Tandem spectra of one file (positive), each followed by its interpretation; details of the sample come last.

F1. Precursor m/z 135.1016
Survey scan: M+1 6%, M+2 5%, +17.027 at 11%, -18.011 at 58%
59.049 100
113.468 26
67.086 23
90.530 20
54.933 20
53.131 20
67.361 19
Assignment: Likely formula C6H14O3 ([M+H]+, ion C6H15O3+). Some main peaks are unassigned, so the spectrum may be mixed. RT = 19.2 min CE 35.

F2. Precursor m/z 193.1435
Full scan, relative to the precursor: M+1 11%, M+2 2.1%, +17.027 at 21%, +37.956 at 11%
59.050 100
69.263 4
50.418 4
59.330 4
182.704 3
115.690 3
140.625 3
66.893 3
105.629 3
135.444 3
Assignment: Ion formula C9H21O4+; adduct and structure open. RT = 19.2 min CE 35.

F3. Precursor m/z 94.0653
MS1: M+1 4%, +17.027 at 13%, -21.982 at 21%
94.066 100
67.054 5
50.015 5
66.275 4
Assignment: Mass differences fit HCN to 67.054. Ion formula C6H8N+; adduct and structure open. This scan alone may not settle the call. RT = 19.2 min CE 35.

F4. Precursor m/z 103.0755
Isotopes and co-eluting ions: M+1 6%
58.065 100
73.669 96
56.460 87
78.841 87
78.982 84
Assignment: Ion formula C5H11O2+; adduct and structure open. This scan alone may not settle the call. Some main peaks are unassigned, so the spectrum may be mixed. RT = 19.1 min CE 35.

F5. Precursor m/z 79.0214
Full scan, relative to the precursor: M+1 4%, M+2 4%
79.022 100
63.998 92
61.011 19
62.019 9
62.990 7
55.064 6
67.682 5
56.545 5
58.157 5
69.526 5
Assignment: Mass differences fit H2O to 61.011. Main product ions: 62.990 CH3OS+, 61.011 C2H5S+. [M+H]+ of C2H6OS; best candidate, uncertain: Dimethyl sulfoxide, C[S+](C)[O-]. RT = 19.2 min CE 35.
Chance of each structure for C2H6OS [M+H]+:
Dimethyl sulfoxide, C[S+](C)[O-] (0.69)
not listed (0.31)

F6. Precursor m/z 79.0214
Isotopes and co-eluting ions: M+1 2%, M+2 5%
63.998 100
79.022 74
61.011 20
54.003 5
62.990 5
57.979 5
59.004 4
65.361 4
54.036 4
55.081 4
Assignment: Mass differences fit H2O to 61.011. [M+H]+ of C2H6OS; probably Dimethyl sulfoxide, C[S+](C)[O-] or a near isomer. RT = 19.0 min CE 35.
Chance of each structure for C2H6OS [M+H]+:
Dimethyl sulfoxide, C[S+](C)[O-] (0.38)
not listed (0.62)

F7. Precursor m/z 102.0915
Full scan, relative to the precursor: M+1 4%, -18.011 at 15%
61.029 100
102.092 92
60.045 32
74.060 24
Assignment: Mass differences fit C2H4 to 74.060, C3H6 to 60.045. Main product ions: 74.060 C3H8NO+, 60.045 C2H6NO+. Ion formula C5H12NO+; adduct and structure open. RT = 19.2 min CE 35.

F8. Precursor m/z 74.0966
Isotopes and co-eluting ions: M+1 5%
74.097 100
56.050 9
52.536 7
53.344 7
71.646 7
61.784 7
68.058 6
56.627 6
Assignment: Ion formula C4H12N+; adduct and structure open. This scan alone may not settle the call. RT = 19.0 min CE 35.

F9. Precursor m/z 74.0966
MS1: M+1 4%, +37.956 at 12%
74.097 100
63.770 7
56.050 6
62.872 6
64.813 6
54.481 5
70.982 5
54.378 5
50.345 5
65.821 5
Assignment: Ion formula C4H12N+; adduct and structure open. This scan alone may not settle the call. RT = 19.1 min CE 35.

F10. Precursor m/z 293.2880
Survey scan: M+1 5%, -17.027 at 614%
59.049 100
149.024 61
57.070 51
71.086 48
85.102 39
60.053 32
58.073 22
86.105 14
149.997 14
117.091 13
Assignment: Likely formula C16H34O3 ([M+NH4]+, ion C16H38NO3+). The selected precursor is its M+1 isotope peak. RT = 19.2 min CE 35.

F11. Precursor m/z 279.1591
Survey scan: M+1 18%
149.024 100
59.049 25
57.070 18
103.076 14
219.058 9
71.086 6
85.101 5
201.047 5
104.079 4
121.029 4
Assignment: Likely formula C16H22O4 ([M+H]+, ion C16H23O4+). RT = 19.0 min CE 35.
Chance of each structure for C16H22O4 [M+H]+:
Dibutyl phthalate, CCCCOC(=O)c1ccccc1C(=O)OCCCC (0.30)
Octyl hydrogen phthalate, CCCCCCCCOC(=O)c1ccccc1C(=O)O (0.10)
Diisobutyl phthalate, CC(C)COC(=O)c1ccccc1C(=O)OCC(C)C (0.07)
Butyl isobutyl phthalate, CCCCOC(=O)c1ccccc1C(=O)OCC(C)C (0.04)
not listed (0.49)

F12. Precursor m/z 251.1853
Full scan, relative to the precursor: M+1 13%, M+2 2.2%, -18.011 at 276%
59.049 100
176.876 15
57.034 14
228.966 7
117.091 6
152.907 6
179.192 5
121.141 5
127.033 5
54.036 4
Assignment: [M+H]+ of C12H26O5; best candidate, uncertain: Tetrapropylene glycol, CC(O)COC(C)COC(C)COC(C)CO. This scan alone may not settle the call. RT = 19.1 min CE 35.
Chance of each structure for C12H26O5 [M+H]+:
Tetrapropylene glycol, CC(O)COC(C)COC(C)COC(C)CO (0.65)
CC(O)COC(C)COCC(C)OCC(C)O (0.05)
not listed (0.30)

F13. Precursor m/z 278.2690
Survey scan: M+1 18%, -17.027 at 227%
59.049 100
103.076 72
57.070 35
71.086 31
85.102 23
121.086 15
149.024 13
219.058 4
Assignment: Fragment formulas: 103.076 C5H11O2+, 59.049 C3H7O+, 57.070 C4H9+. [M+NH4]+ of C15H32O3; a weak lead is 1-[2-(2-methoxyethoxy)ethoxy]decane, CCCCCCCCCCOCCOCCOC or something close to it. RT = 19.0 min CE 35.
Chance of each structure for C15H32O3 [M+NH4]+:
1-[2-(2-methoxyethoxy)ethoxy]decane, CCCCCCCCCCOCCOCCOC (0.52)
2-(1-decoxypropan-2-yloxy)ethanol, CCCCCCCCCCOCC(C)OCCO (0.04)
not listed (0.44)

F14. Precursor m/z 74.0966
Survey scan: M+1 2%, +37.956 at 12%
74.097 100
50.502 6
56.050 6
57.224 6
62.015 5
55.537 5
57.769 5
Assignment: Ion formula C4H12N+; adduct and structure open. This scan alone may not settle the call. RT = 19.3 min CE 35.

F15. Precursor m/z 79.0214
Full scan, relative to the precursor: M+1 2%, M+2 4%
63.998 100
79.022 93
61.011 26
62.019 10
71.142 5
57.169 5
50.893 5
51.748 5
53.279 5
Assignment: Mass differences fit H2O to 61.011. [M+H]+ of C2H6OS; best candidate, uncertain: Dimethyl sulfoxide, C[S+](C)[O-]. RT = 19.1 min CE 35.
Chance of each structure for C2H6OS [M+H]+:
Dimethyl sulfoxide, C[S+](C)[O-] (0.69)
not listed (0.31)

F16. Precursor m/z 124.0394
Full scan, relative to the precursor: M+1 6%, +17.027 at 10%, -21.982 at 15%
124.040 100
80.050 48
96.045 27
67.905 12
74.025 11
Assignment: Mass differences fit CO to 96.045, CO2 to 80.050. [M+H]+ of C6H5NO2; best candidate, uncertain: nicotinic acid, O=C(O)c1cccnc1. RT = 19.2 min CE 35.
Chance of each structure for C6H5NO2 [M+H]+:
nicotinic acid, O=C(O)c1cccnc1 (0.60)
Isonicotinic acid, O=C(O)c1ccncc1 (0.19)
not listed (0.21)

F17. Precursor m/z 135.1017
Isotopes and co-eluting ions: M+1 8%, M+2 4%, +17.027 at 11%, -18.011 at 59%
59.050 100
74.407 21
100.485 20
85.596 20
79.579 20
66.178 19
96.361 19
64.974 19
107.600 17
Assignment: Ion formula C6H15O3+; adduct and structure open. This scan alone may not settle the call. Some main peaks are unassigned, so the spectrum may be mixed. RT = 19.3 min CE 35.

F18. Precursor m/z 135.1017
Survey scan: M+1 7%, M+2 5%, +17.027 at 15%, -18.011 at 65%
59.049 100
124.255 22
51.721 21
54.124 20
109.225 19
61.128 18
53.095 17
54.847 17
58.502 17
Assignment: Ion formula C6H15O3+; adduct and structure open. This scan alone may not settle the call. Some main peaks are unassigned, so the spectrum may be mixed. RT = 19.0 min CE 35.

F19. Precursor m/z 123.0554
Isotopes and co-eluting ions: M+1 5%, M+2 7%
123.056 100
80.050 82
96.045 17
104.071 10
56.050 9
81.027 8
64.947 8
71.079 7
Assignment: Mass differences fit HCN to 96.045, HNCO to 80.050. [M+H]+ of C6H6N2O; best candidate, uncertain: Nicotinamide, NC(=O)c1cccnc1. RT = 19.0 min CE 35.
Chance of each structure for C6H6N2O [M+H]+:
Nicotinamide, NC(=O)c1cccnc1 (0.61)
Isonicotinamide, NC(=O)c1ccncc1 (0.29)
not listed (0.10)

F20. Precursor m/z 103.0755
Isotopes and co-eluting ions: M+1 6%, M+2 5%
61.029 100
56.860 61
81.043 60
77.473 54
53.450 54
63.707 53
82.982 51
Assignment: Mass differences fit C3H6 to 61.029. Likely formula C5H10O2 ([M+H]+, ion C5H11O2+). Some main peaks are unassigned, so the spectrum may be mixed. RT = 19.2 min CE 35.

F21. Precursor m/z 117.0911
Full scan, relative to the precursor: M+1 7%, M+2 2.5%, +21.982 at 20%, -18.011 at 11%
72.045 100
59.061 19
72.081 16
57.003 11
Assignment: Likely formula C6H12O2 ([M+H]+, ion C6H13O2+). Some main peaks are unassigned, so the spectrum may be mixed. RT = 19.1 min CE 35.

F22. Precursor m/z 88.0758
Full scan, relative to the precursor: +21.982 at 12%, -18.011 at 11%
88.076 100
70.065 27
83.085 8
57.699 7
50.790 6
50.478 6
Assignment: Mass differences fit H2O to 70.065. Likely formula C4H9NO ([M+H]+, ion C4H10NO+). This scan alone may not settle the call. RT = 19.1 min CE 35.
Chance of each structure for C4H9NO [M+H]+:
2-(1-Aziridinyl)ethanol, OCCN1CC1 (0.29)
(1-methylaziridin-2-yl)methanol, CN1CC1CO (0.04)
1-(methylamino)prop-2-en-1-ol, C=CC(O)NC (0.03)
not listed (0.64)

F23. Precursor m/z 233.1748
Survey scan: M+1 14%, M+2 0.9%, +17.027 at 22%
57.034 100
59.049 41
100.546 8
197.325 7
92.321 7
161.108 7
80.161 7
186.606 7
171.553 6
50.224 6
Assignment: Main product ions: 59.049 C3H7O+, 57.034 C3H5O+. Ion formula C12H25O4+; adduct and structure open. RT = 19.1 min CE 35.

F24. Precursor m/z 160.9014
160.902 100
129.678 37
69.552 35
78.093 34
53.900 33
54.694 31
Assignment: Reads as inorganic or metal-containing ion. This scan alone may not settle the call. RT = 19.1 min CE 35.

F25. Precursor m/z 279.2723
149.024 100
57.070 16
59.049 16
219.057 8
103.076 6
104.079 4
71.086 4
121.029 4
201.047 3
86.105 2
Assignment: Ion formula C15H36NO3+; adduct and structure open. The selected precursor is its M+1 isotope peak. The spectrum may be mixed. RT = 19.3 min CE 35.

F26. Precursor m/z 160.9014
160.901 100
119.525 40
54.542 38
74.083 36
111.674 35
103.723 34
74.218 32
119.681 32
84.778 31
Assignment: Reads as inorganic or metal-containing ion. This scan alone may not settle the call. RT = 19.0 min CE 35.

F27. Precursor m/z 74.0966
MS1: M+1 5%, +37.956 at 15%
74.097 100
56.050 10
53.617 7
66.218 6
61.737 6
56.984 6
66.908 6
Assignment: Ion formula probably C4H12N+. RT = 19.2 min CE 35.

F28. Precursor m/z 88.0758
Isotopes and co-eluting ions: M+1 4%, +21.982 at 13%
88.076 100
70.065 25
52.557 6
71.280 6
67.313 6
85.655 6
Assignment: Mass differences fit H2O to 70.065. Likely formula C4H9NO ([M+H]+, ion C4H10NO+). This scan alone may not settle the call. RT = 19.0 min CE 35.
Chance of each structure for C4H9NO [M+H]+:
Isobutyramide, CC(C)C(N)=O (0.14)
2-(1-Aziridinyl)ethanol, OCCN1CC1 (0.04)
pyrrolidin-3-ol, OC1CCNC1 (0.03)
not listed (0.79)

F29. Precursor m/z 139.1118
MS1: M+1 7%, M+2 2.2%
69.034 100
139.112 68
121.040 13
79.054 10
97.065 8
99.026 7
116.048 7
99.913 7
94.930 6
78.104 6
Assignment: Likely formula C9H14O ([M+H]+, ion C9H15O+). This scan alone may not settle the call. RT = 19.2 min CE 35.
Chance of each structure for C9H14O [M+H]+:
Isophorone, CC1=CC(=O)CC(C)(C)C1 (0.27)
nona-2,8-dien-4-one, C=CCCCC(=O)C=CC (0.08)
2-pentylfuran, CCCCCc1ccco1 (0.08)
not listed (0.57)

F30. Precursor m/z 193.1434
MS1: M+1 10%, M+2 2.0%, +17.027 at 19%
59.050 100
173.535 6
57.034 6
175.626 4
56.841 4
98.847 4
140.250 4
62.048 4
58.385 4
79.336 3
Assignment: Ion formula C9H21O4+; adduct and structure open. RT = 19.2 min CE 35.
Chance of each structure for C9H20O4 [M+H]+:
2-[2-(2-hydroxypropoxy)propoxy]propan-1-ol, CC(O)COC(C)COC(C)CO (0.30)
CC(CO)OCCCOCCCO (in silico) (0.03)
not listed (0.67)

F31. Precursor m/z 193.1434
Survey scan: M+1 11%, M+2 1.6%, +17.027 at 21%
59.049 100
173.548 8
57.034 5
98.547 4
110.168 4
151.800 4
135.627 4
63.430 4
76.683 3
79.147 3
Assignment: Likely formula C9H20O4 ([M+H]+, ion C9H21O4+). Likely class: Organooxygen compounds. RT = 19.0 min CE 35.
Chance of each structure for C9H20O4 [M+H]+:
2-[2-(2-hydroxypropoxy)propoxy]propan-1-ol, CC(O)COC(C)COC(C)CO (0.19)
1-[2-(2-hydroxypropoxy)propoxy]propan-2-ol, CC(O)COCC(C)OCC(C)O (0.10)
3-[3-(3-hydroxypropoxy)propoxy]propan-1-ol, OCCCOCCCOCCCO (0.07)
not listed (0.64)

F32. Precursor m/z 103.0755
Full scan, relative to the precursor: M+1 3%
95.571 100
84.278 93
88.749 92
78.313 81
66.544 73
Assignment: Ion formula C5H11O2+; adduct and structure open. This scan alone may not settle the call. Some main peaks are unassigned, so the spectrum may be mixed. RT = 19.0 min CE 35.

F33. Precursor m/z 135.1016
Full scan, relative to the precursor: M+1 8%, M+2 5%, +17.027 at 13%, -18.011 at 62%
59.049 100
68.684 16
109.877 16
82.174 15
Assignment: Likely formula C6H14O3 ([M+H]+, ion C6H15O3+). This scan alone may not settle the call. RT = 19.1 min CE 35.
Chance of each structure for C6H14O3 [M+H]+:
1,2,6-Hexanetriol, OCCCCC(O)CO (0.31)
Diglyme, COCCOCCOC (0.14)
poly(propylene glycol) macromolecule, CC(O)COC(C)CO (0.07)
not listed (0.48)

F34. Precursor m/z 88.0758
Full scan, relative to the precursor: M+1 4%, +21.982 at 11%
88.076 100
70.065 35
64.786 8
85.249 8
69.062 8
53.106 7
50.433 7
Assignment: Mass differences fit H2O to 70.065. Ion formula C4H10NO+; adduct and structure open. This scan alone may not settle the call. RT = 19.2 min CE 35.

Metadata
Organism: Vibrio cholerae
Mass spectrometer: Thermo Fusion Orbitrap
Sample: strain: N16961 background; method: hilic pos; genotype: wild type; material: bacterial cells; sample source: Bacterial origin
Data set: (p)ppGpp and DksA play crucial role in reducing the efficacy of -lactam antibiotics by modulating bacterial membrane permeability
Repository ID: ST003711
